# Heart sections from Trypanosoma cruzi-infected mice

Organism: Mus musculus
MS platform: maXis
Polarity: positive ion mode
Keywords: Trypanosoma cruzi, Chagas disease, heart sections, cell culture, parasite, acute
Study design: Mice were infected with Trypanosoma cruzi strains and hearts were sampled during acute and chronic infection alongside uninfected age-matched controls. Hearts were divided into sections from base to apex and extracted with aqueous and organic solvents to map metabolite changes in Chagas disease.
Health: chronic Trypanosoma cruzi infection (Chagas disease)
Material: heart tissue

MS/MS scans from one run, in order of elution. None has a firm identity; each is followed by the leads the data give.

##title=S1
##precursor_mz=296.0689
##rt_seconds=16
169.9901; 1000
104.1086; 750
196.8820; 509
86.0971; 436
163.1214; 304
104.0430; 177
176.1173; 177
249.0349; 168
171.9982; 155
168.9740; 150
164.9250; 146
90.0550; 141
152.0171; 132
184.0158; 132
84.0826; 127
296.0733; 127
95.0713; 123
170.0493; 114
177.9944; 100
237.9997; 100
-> Likely Glycero-3-phosphocholine, C[N+](C)(C)CCOP(=O)([O-])OCC(O)CO (C8H20NO6P, [M+K]+). A better scan would help confirm this. Confidence 0.75.
Candidates for C8H20NO6P [M+K]+, with the chance of each: 75% Glycero-3-phosphocholine, C[N+](C)(C)CCOP(=O)([O-])OCC(O)CO; 25% none of these
Assigned peaks: 86.0971: C5H12N+; 90.0550: C3H8NO2+; 104.1086: C5H14NO+ choline

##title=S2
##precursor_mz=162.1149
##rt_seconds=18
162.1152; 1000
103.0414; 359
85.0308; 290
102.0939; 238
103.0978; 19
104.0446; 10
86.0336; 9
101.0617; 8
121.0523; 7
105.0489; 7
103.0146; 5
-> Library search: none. No confident formula. Losses from the precursor: C3H9N to 103.0414, C2H4O2 to 102.0939.

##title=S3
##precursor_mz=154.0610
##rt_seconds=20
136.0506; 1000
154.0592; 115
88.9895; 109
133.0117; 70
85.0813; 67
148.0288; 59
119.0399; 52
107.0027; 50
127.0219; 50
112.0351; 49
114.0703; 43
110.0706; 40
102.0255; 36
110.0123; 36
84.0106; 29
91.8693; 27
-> Likely formula C6H7N3O2 ([M+H]+, ion C6H8N3O2+). A better scan would help confirm this. Confidence 0.84.
Assigned peaks: 136.0506: C6H6N3O+ loss of H2O

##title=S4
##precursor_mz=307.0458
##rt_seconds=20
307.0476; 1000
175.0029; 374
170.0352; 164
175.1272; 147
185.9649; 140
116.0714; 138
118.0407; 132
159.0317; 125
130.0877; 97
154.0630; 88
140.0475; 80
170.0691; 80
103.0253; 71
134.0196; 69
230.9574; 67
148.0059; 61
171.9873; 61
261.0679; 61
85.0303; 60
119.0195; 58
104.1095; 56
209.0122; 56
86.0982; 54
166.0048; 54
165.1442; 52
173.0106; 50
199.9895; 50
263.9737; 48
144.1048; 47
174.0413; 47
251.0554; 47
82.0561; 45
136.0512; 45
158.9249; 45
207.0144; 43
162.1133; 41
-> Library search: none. No confident formula. Losses from the precursor: C5H8O4 to 175.0029. Small ions: 130.0877 C6H12NO2+, 116.0714 C5H10NO2+.

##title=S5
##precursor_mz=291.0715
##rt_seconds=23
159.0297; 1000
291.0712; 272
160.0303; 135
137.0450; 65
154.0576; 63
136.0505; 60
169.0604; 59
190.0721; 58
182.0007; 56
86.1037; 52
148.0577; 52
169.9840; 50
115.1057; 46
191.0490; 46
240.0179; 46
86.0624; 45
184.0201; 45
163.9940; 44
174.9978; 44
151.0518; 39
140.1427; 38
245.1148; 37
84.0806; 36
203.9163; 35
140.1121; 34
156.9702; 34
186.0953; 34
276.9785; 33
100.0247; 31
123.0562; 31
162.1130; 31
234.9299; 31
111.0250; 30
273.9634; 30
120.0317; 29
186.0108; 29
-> Tentatively Inosine, O=c1nc[nH]c2c1ncn2C1OC(CO)C(O)C1O (C10H12N4O5, [M+Na]+). A better scan would help confirm this. Confidence 0.69.
Candidates for C10H12N4O5 [M+Na]+, with the chance of each: 69% Inosine, O=c1nc[nH]c2c1ncn2C1OC(CO)C(O)C1O; 4% Allopurinol riboside, OCC1OC(n2ncc3c(O)ncnc32)C(O)C1O; 27% none of these
Assigned peaks: 136.0505: C6H6N3O+; 154.0576: C4H9N3NaO2+; 169.0604: C7H9N2O3+; 169.9840: C4N3O5+; 291.0712: C10H12N4NaO5+ (precursor)

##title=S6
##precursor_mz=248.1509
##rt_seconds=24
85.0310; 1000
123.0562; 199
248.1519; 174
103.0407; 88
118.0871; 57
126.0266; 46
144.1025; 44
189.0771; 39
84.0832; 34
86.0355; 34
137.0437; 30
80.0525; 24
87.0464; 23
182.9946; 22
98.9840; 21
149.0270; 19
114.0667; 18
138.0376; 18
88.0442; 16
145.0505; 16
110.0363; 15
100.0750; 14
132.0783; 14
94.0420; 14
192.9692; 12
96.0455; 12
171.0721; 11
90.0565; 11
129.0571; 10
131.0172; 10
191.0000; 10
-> Ion formula probably C11H22NO5+. A better scan would help confirm this. Much of the strong signal is not assigned to this ion.

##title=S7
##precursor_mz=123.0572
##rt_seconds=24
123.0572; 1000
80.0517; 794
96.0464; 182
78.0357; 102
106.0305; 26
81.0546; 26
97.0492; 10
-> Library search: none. No confident formula. Losses from the precursor: HCN to 96.0464, HNCO to 80.0517, CH3NO to 78.0357.

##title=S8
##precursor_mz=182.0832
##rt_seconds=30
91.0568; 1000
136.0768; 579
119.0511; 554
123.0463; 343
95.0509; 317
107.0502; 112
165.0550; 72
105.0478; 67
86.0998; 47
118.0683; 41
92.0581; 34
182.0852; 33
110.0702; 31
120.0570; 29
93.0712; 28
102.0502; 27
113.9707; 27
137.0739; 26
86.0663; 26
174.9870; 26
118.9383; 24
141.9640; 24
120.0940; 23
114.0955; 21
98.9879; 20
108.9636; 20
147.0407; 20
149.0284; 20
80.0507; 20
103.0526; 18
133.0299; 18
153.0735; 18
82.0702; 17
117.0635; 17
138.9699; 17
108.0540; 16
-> Composition C9H12NO3+; not identified further. A better scan would help confirm this. Much of the strong signal is not assigned to this ion.

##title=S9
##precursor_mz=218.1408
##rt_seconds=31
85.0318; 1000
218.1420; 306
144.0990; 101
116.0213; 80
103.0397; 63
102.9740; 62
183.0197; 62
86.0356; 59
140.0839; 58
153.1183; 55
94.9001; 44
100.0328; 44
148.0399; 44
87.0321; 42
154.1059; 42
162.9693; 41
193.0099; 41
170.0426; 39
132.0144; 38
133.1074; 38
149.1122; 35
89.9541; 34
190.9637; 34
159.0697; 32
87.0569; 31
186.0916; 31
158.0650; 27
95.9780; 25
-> Ion formula probably C10H20NO4+. Much of the strong signal is not assigned to this ion.

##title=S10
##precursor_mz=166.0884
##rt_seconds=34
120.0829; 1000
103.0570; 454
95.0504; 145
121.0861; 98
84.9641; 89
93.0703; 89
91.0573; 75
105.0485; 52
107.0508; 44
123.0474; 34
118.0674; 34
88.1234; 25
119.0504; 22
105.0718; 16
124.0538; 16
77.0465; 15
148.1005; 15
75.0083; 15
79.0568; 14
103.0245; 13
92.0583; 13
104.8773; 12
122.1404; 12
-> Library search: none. Ranked ion formulas (unconfirmed): C6H16NO2S+ (49% of fragment height). Losses from the precursor: CH2O2 to 120.0829. Small ions: 93.0703 C7H9+.

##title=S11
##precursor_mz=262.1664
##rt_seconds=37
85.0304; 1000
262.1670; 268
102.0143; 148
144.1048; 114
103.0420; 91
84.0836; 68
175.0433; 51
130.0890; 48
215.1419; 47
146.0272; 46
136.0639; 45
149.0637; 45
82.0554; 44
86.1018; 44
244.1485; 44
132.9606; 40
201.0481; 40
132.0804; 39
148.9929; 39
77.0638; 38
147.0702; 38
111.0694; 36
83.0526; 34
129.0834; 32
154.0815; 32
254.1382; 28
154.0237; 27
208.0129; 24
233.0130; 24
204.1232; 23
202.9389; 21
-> Composition C12H24NO5+; not identified further. A better scan would help confirm this. Much of the strong signal is not assigned to this ion.

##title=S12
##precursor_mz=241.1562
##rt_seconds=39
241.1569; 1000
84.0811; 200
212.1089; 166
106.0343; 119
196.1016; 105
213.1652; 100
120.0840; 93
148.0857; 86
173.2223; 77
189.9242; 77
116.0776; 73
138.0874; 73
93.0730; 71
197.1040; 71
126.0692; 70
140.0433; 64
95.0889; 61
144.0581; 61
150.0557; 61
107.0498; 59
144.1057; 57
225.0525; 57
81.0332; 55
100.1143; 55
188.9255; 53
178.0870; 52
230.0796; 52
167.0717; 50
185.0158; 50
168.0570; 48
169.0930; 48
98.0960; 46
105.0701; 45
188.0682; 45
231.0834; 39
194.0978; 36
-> Ion formula probably C12H21N2O3+. A better scan would help confirm this.

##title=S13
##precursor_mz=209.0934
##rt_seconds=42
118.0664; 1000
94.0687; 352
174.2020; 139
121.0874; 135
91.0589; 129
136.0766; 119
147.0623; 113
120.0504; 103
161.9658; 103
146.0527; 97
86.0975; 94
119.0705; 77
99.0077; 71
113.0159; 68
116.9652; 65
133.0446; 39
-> Likely formula C10H12N2O3 ([M+H]+, ion C10H13N2O3+). Confidence 0.86.
Assigned peaks: 99.0077: C4H3O3+; 118.0664: C8H8N+ loss of C2H5NO3; 136.0766: C8H10NO+ loss of C2H3NO2

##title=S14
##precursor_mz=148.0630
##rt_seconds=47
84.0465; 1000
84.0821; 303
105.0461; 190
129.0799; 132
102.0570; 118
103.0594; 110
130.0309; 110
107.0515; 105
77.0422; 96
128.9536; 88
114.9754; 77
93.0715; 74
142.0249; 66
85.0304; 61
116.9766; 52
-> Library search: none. No confident formula. Losses from the precursor: CH2O2 to 102.0570, CH2O2 + H2O to 84.0465. Small ions: 84.0821 C5H10N+.

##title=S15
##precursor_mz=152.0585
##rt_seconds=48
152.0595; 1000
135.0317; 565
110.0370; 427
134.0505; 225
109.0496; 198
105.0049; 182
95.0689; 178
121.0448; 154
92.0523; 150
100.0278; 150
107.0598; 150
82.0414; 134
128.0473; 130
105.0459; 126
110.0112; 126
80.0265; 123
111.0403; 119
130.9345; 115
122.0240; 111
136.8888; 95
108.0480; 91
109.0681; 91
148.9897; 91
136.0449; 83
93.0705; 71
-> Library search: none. No confident formula. Losses from the precursor: NH3 to 135.0317, C3H6 to 110.0112.

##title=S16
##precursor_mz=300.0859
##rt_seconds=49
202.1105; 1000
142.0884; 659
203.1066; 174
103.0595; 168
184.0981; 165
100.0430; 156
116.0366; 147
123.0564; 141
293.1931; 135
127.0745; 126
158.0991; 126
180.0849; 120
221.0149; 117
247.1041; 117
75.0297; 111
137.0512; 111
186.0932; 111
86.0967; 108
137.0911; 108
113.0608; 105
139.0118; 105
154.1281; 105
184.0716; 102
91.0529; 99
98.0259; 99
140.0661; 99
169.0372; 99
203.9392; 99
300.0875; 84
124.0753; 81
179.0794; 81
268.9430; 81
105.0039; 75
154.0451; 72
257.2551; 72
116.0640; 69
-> Likely formula C9H18NO8P ([M+H]+, ion C9H19NO8P+). Much of the strong signal is not assigned to this ion.
